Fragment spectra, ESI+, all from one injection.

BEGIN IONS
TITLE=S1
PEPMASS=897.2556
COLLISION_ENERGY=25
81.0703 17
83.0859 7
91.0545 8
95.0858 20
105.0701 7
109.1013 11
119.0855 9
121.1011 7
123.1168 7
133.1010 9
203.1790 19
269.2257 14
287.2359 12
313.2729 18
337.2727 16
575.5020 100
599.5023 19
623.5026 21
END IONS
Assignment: Fragments with one fitting formula: 133.1010 C10H13+, 123.1168 C9H15+, 121.1011 C9H13+, 119.0855 C9H11+, 109.1013 C8H13+, 105.0701 C8H9+, 95.0858 C7H11+, 91.0545 C7H7+, 83.0859 C6H11+, 81.0703 C6H9+. The spectrum may be mixed. Retention 16.1 min.

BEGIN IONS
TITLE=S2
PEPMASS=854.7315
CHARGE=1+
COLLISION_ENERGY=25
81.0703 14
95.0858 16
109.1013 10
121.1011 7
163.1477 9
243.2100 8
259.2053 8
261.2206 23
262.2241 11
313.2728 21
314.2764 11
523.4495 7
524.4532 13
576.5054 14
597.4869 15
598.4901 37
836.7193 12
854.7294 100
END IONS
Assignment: Best ion formula, uncertain: C55H97O6+. The selected precursor is its M+1 isotope peak. Retention 16.0 min.

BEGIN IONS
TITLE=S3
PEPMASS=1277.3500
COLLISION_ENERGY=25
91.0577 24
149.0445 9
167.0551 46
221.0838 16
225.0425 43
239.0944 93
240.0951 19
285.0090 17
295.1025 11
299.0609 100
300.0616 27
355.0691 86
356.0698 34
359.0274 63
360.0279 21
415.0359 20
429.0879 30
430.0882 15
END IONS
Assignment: Likely siloxane background ion. Estimated probability 0.95. Retention 16.0 min.

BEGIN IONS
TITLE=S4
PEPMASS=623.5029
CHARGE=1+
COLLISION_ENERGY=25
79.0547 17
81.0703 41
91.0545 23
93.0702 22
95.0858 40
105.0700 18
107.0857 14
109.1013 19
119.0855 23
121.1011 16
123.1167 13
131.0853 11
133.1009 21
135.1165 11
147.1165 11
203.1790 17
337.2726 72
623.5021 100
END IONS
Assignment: Composition C41H67O4+; not identified further. Estimated probability 0.93. Retention 16.1 min.
Fragment ions: 79.0547: C6H7+; 81.0703: C6H9+; 91.0545: C7H7+; 93.0702: C7H9+; 95.0858: C7H11+; 105.0700: C8H9+; 107.0857: C8H11+; 109.1013: C8H13+; 119.0855: C9H11+; 121.1011: C9H13+; 123.1167: C9H15+; 131.0853: C10H11+; 133.1009: C10H13+; 135.1165: C10H15+; 147.1165: C11H15+; 203.1790: C15H23+; 623.5021: precursor

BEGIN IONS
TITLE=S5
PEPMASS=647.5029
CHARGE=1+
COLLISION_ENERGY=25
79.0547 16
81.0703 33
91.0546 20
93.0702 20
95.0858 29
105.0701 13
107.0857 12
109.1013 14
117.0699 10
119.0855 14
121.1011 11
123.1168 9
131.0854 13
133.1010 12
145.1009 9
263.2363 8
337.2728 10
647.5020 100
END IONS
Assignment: Likely formula C43H68O5 ([M+H-H2O]+, ion C43H67O4+). Estimated probability 0.86. Retention 16.0 min.
Fragment ions: 79.0547: C6H7+; 81.0703: C6H9+; 91.0546: C7H7+; 93.0702: C7H9+; 95.0858: C7H11+; 105.0701: C8H9+; 107.0857: C8H11+; 109.1013: C8H13+; 117.0699: C9H9+; 119.0855: C9H11+; 121.1011: C9H13+; 123.1168: C9H15+; 131.0854: C10H11+; 133.1010: C10H13+; 145.1009: C11H13+; 647.5020: precursor

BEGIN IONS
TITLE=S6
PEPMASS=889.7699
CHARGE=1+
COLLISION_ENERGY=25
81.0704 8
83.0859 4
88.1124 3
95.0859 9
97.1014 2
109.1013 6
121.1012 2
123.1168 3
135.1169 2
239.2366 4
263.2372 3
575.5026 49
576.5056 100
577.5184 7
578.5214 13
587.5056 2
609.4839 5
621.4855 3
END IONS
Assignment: Composition C55H102NO7+; not identified further. The selected precursor is its M+1 isotope peak. Retention 16.1 min.

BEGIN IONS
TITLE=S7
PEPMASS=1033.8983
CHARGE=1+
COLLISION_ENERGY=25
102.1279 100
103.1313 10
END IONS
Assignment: Best ion formula, uncertain: C67H118NO6+. The selected precursor is its M+1 isotope peak. Estimated probability 0.90. Retention 16.1 min.

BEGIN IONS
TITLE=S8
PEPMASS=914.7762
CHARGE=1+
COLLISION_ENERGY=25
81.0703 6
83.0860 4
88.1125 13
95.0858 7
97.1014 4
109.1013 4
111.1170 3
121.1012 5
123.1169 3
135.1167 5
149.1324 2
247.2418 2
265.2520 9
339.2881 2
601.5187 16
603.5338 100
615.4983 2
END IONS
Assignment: Best ion formula, uncertain: C57H104NO7+. Retention 15.9 min.
Fragment ions: 81.0703: C6H9+; 83.0860: C6H11+; 95.0858: C7H11+; 109.1013: C8H13+; 121.1012: C9H13+; 135.1167: C10H15+; 601.5187: C39H69O4+; 603.5338: C39H71O4+

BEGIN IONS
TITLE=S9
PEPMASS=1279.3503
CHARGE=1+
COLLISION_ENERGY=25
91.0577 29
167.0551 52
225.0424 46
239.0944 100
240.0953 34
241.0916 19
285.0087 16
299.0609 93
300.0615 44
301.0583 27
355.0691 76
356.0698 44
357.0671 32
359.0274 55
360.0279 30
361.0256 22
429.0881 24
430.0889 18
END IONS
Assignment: Likely siloxane background ion. Estimated probability 0.95. Retention 16.0 min.

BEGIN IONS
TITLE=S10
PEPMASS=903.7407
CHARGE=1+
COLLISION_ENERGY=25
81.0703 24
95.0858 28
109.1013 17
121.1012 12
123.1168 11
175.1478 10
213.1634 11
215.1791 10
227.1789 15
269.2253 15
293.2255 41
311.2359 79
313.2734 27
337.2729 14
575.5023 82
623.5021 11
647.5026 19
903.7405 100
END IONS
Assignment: Best ion formula, uncertain: C59H99O6+. Estimated probability 0.56. Retention 15.9 min.
Fragment ions: 81.0703: C6H9+; 95.0858: C7H11+; 109.1013: C8H13+; 121.1012: C9H13+; 123.1168: C9H15+; 175.1478: C13H19+; 213.1634: C16H21+; 215.1791: C16H23+; 227.1789: C17H23+; 313.2734: C19H37O3+; 575.5023: C37H67O4+; 623.5021: C41H67O4+; 647.5026: C43H67O4+; 903.7405: precursor

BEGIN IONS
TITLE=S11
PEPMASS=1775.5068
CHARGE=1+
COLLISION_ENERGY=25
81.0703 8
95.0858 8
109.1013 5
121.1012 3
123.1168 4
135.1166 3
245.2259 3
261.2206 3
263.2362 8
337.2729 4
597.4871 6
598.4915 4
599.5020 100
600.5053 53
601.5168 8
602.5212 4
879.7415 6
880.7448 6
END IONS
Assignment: Composition C114H200NO12+; not identified further. Another ion of the same compound would help confirm this. Much of the strong signal is not assigned to this ion. Retention 15.9 min.

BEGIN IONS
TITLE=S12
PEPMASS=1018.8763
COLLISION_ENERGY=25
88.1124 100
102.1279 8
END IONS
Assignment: Best ion formula, uncertain: C66H116NO6+. Likely class: Glycerolipids. Estimated probability 0.83. Retention 16.1 min.

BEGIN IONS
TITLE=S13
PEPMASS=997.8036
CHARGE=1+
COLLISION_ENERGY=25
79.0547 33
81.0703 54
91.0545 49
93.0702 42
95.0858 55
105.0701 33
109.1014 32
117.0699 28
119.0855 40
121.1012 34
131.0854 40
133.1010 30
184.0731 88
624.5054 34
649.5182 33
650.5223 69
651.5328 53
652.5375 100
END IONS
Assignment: Fragments with one fitting formula: 133.1010 C10H13+, 131.0854 C10H11+, 121.1012 C9H13+, 119.0855 C9H11+, 117.0699 C9H9+, 109.1014 C8H13+, 105.0701 C8H9+, 95.0858 C7H11+, 93.0702 C7H9+, 91.0545 C7H7+, 81.0703 C6H9+, 79.0547 C6H7+. Possible markers: 91.0545 (benzyl or tropylium). Retention 15.9 min.

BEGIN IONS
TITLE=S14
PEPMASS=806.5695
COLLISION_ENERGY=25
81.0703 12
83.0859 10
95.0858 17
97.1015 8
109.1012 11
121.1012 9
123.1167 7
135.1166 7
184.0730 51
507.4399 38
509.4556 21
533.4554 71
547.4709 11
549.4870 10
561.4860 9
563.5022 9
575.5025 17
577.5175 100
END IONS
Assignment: Best ion formula, uncertain: C46H81NO8P+. Likely class: Glycerophospholipids. Estimated probability 0.59. The spectrum may be mixed. Retention 16.1 min.
Fragment ions: 81.0703: C6H9+; 83.0859: C6H11+; 95.0858: C7H11+; 97.1015: C7H13+; 109.1012: C8H13+; 121.1012: C9H13+; 123.1167: C9H15+; 135.1166: C10H15+; 184.0730: C5H15NO4P+; 507.4399: C32H59O4+; 509.4556: C32H61O4+; 533.4554: C34H61O4+; 547.4709: C35H63O4+; 549.4870: C35H65O4+; 563.5022: C36H67O4+; 575.5025: C37H67O4+

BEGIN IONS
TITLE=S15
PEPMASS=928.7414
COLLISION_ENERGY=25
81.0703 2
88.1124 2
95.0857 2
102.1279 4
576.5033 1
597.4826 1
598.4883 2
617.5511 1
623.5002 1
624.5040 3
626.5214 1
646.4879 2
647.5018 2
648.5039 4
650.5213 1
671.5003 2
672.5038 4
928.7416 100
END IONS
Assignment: Composition C59H100NaO6+; not identified further. The selected precursor is its M+1 isotope peak. The spectrum may be mixed. Retention 16.1 min.

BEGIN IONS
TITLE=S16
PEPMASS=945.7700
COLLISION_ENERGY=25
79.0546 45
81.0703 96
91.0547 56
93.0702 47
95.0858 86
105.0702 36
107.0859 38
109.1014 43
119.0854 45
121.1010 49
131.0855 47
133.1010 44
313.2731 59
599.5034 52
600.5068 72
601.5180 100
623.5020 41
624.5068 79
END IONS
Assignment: Best ion formula, uncertain: C61H102NO6+. Retention 16.0 min.

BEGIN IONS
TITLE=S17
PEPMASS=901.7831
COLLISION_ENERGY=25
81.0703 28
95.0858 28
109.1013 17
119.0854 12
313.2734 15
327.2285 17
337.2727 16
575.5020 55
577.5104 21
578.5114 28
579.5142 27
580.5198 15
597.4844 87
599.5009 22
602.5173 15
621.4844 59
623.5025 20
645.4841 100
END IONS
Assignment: Best ion formula, uncertain: C55H106NaO7+. Another ion of the same compound would help confirm this. The spectrum may be mixed. Retention 16.2 min.

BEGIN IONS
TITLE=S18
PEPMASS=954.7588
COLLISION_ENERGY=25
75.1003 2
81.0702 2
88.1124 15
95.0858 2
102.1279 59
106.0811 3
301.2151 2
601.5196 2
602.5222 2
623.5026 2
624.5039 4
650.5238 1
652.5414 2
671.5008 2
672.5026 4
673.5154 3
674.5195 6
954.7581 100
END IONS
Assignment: Composition C61H102NaO6+; not identified further. The selected precursor is its M+1 isotope peak. The spectrum may be mixed. Retention 16.1 min.

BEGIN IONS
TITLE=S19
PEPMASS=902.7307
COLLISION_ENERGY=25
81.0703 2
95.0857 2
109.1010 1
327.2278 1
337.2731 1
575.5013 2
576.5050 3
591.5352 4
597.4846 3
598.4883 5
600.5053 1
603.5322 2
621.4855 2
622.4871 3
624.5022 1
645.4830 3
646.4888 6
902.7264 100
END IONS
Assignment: Best ion formula, uncertain: C57H98NaO6+. The selected precursor is its M+1 isotope peak. Retention 16.1 min.

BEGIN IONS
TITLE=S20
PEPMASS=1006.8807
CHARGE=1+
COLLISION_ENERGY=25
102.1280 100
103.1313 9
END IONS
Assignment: Best ion formula, uncertain: C65H116NO6+. Estimated probability 0.82. Retention 16.1 min.

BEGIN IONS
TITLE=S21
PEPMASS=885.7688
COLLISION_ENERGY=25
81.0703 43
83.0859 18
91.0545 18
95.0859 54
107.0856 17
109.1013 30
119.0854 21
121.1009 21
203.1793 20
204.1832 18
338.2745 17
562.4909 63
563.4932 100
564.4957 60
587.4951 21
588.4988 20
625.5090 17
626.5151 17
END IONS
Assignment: Fragments with one fitting formula: 121.1009 C9H13+, 119.0854 C9H11+, 109.1013 C8H13+, 107.0856 C8H11+, 95.0859 C7H11+, 91.0545 C7H7+, 83.0859 C6H11+, 81.0703 C6H9+. Possible markers: 91.0545 (benzyl or tropylium). Retention 15.9 min.

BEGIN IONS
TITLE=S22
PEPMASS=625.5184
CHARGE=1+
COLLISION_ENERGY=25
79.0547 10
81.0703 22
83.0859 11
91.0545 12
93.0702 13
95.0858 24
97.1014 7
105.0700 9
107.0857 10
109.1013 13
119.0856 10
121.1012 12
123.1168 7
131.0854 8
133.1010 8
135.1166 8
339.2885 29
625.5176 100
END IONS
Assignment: Composition C41H69O4+; not identified further. Likely class: Glycerolipids. Estimated probability 0.98. Retention 16.1 min.
Fragment ions: 79.0547: C6H7+; 81.0703: C6H9+; 83.0859: C6H11+; 91.0545: C7H7+; 93.0702: C7H9+; 95.0858: C7H11+; 97.1014: C7H13+; 105.0700: C8H9+; 107.0857: C8H11+; 109.1013: C8H13+; 119.0856: C9H11+; 121.1012: C9H13+; 123.1168: C9H15+; 131.0854: C10H11+; 133.1010: C10H13+; 135.1166: C10H15+; 625.5176: precursor

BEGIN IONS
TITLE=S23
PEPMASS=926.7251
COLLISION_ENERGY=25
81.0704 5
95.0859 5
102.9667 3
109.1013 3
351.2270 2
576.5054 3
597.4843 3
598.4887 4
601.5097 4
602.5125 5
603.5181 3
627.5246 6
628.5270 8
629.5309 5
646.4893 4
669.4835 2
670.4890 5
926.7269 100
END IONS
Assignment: Best ion formula, uncertain: C59H98NaO6+. The selected precursor is its M+1 isotope peak. The spectrum may be mixed. Retention 16.0 min.

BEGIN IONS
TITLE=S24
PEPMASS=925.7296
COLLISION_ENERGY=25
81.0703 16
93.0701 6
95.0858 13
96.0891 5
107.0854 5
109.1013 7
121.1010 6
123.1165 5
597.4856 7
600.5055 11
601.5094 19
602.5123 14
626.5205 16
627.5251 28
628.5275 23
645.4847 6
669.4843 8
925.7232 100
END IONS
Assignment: Fragments with one fitting formula: 123.1165 C9H15+, 121.1010 C9H13+, 109.1013 C8H13+, 107.0854 C8H11+, 95.0858 C7H11+, 93.0701 C7H9+, 81.0703 C6H9+. The spectrum may be mixed. Retention 16.0 min.

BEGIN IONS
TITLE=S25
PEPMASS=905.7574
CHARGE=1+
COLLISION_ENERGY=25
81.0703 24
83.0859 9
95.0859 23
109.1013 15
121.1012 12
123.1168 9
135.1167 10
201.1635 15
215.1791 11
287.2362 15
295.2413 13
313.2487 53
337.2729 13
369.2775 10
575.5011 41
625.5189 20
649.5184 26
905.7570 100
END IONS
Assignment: Best ion formula, uncertain: C59H101O6+. Estimated probability 0.88. Retention 16.1 min.
Fragment ions: 81.0703: C6H9+; 83.0859: C6H11+; 95.0859: C7H11+; 109.1013: C8H13+; 121.1012: C9H13+; 123.1168: C9H15+; 135.1167: C10H15+; 201.1635: C15H21+; 215.1791: C16H23+; 625.5189: C41H69O4+; 649.5184: C43H69O4+; 905.7570: precursor

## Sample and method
Acquired on: Thermo Q Exactive Plus Orbitrap
Study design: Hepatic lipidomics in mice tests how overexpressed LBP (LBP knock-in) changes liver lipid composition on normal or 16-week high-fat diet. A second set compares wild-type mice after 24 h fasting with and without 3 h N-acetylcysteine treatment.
Method: positive mode, reversed phase C18
Run type: pooled QC
Sample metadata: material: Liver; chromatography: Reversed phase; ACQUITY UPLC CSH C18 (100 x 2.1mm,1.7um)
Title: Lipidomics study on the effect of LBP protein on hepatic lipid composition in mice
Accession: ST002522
